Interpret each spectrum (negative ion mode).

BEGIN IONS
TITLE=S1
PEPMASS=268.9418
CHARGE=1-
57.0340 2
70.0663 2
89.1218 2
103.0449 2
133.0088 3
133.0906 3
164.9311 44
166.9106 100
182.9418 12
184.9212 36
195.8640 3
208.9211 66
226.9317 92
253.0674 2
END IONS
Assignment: Reads as inorganic or metal-containing ion. Estimated probability 0.80. RT = 32.2 min

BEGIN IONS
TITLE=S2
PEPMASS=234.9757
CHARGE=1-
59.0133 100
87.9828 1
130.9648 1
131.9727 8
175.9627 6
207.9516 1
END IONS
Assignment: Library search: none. Tentative formulas, best first: C6H4ClN2O6- (94% of fragment height). Low-mass fragments fit 59.0133 C2H3O2-. RT = 31.9 min

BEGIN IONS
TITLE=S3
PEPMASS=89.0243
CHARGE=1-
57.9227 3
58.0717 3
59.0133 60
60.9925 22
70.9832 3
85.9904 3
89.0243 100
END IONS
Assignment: Likely formula C3H6O3 ([M-H]-, ion C3H5O3-). Estimated probability 0.88. RT = 32.1 min.
Peaks: m/z 59.0133 C2H3O2- (loss of CH2O); m/z 60.9925 CHO3- (loss of C2H4); m/z 89.0243 C3H5O3- precursor
Candidates for C3H6O3 [M-H]-, with the chance of each: 3-hydroxypropionic acid, O=C(O)CCO 49%; Dihydroxyacetone, O=C(CO)CO 14%; oxetane-2,2-diol, OC1(O)CCO1 3%; not listed 34%

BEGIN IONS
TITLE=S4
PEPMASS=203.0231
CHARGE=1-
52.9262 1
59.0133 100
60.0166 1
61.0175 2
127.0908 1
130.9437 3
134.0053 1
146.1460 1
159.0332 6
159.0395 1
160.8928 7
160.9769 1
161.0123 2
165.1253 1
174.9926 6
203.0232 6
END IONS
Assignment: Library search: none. Tentative formulas, best first: C7H8ClN2O3- (50% of fragment height). Low-mass fragments fit 59.0133 C2H3O2-. RT = 32.1 min

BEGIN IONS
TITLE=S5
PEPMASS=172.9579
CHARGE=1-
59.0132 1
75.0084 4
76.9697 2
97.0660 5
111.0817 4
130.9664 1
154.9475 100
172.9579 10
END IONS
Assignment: Reads as inorganic or metal-containing ion. Estimated probability 0.80. RT = 32.3 min

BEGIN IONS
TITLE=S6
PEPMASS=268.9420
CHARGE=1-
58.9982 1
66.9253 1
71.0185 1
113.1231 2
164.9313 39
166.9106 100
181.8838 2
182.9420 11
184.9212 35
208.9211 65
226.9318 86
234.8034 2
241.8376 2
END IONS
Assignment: Reads as inorganic or metal-containing ion. Estimated probability 0.80. RT = 32.0 min

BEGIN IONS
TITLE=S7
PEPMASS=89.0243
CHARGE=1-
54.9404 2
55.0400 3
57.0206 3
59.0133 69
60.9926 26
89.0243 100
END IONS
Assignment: Likely formula C3H6O3 ([M-H]-, ion C3H5O3-). Estimated probability 0.89. The spectrum may be mixed. RT = 32.3 min.
Peaks: m/z 59.0133 C2H3O2- (loss of CH2O); m/z 60.9926 CHO3- (loss of C2H4); m/z 89.0243 C3H5O3- precursor
Candidates for C3H6O3 [M-H]-, with the chance of each: 3-hydroxypropionic acid, O=C(O)CCO 49%; Dihydroxyacetone, O=C(CO)CO 14%; oxetane-2,2-diol, OC1(O)CCO1 3%; not listed 34%

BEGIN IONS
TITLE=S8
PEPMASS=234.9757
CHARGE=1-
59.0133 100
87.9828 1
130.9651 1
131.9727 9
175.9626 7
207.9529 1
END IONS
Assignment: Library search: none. Tentative formulas, best first: C6H4ClN2O6- (100% of fragment height). Low-mass fragments fit 59.0133 C2H3O2-. RT = 32.3 min

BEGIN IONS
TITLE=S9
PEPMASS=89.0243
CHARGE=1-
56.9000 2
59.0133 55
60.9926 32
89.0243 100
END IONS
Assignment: Tentative composition C3H5O3-. Estimated probability 0.76. RT = 32.2 min.
Peaks: m/z 59.0133 C2H3O2- (loss of CH2O); m/z 60.9926 CHO3- (loss of C2H4); m/z 89.0243 C3H5O3- precursor
Candidates for C3H6O3 [M-H]-, with the chance of each: oxetane-2,2-diol, OC1(O)CCO1 4%; 2-methyloxirane-2,3-diol, CC1(O)OC1O 4%; Methoxyacetic acid, COCC(=O)O 4%; not listed 88%

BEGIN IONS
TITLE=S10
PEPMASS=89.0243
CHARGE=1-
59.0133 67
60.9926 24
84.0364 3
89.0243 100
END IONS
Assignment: Tentative composition C3H5O3-. Estimated probability 0.76. RT = 31.8 min.
Peaks: m/z 59.0133 C2H3O2- (loss of CH2O); m/z 60.9926 CHO3- (loss of C2H4); m/z 89.0243 C3H5O3- precursor

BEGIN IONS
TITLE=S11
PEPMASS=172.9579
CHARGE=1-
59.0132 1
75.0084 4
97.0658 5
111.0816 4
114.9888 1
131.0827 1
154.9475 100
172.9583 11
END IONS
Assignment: Reads as inorganic or metal-containing ion. Estimated probability 0.80. RT = 32.2 min

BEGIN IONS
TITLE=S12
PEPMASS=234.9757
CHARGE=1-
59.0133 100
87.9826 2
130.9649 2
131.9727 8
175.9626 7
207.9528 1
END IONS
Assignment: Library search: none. Tentative formulas, best first: C6H4ClN2O6- (94% of fragment height). Low-mass fragments fit 59.0133 C2H3O2-. RT = 32.4 min

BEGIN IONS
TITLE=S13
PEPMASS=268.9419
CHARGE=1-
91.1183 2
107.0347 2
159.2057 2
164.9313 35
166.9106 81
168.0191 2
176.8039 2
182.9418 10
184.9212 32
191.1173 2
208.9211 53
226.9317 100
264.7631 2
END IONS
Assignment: Reads as inorganic or metal-containing ion. Estimated probability 0.80. RT = 32.1 min

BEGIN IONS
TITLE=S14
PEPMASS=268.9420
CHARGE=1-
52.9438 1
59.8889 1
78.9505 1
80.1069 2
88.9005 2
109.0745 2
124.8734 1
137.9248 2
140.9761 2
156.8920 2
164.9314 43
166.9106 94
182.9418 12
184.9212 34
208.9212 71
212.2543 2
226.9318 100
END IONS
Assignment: Reads as inorganic or metal-containing ion. Estimated probability 0.80. RT = 31.9 min

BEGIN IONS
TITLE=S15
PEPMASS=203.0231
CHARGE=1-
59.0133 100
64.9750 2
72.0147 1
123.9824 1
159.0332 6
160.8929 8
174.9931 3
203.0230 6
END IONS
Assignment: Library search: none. Tentative formulas, best first: C4H11O7S- (49% of fragment height); C6H8N2O4P- (61% of fragment height). Low-mass fragments fit 59.0133 C2H3O2-. RT = 32.2 min

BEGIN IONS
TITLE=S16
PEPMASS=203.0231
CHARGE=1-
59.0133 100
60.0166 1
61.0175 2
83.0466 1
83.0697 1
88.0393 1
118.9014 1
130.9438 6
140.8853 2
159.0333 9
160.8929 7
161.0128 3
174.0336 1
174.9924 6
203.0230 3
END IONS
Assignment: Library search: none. Tentative formulas, best first: C7H8ClN2O3- (59% of fragment height). Low-mass fragments fit 59.0133 C2H3O2-. RT = 32.4 min

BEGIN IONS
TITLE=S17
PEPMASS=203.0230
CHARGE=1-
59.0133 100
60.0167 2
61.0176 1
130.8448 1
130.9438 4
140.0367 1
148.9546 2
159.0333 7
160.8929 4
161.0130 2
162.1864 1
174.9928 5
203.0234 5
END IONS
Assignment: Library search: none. Tentative formulas, best first: C7H8ClN2O3- (56% of fragment height). Low-mass fragments fit 59.0133 C2H3O2-. RT = 31.8 min

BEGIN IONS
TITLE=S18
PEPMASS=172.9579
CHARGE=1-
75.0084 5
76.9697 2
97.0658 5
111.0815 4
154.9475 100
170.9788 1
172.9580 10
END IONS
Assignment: Reads as inorganic or metal-containing ion. Estimated probability 0.80. RT = 32.0 min

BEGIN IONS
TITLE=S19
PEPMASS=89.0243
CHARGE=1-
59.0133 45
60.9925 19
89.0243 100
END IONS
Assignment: Likely formula C3H6O3 ([M-H]-, ion C3H5O3-). Estimated probability 0.89. RT = 32.4 min.
Peaks: m/z 59.0133 C2H3O2- (loss of CH2O); m/z 60.9925 CHO3- (loss of C2H4); m/z 89.0243 C3H5O3- precursor
Candidates for C3H6O3 [M-H]-, with the chance of each: 3-hydroxypropionic acid, O=C(O)CCO 49%; Dihydroxyacetone, O=C(CO)CO 14%; oxetane-2,2-diol, OC1(O)CCO1 3%; not listed 34%

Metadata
Species: Mus musculus
MS platform: Thermo Exactive Plus Orbitrap
Study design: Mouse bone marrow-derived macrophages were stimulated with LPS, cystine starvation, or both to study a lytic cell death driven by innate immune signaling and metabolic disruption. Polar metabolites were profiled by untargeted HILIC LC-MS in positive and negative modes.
Sample: genotype: wild type; treatment: cystine starvation plus LPS; material: bone marrow-derived macrophages; method: HILIC, negative mode; time: 9 h
Study: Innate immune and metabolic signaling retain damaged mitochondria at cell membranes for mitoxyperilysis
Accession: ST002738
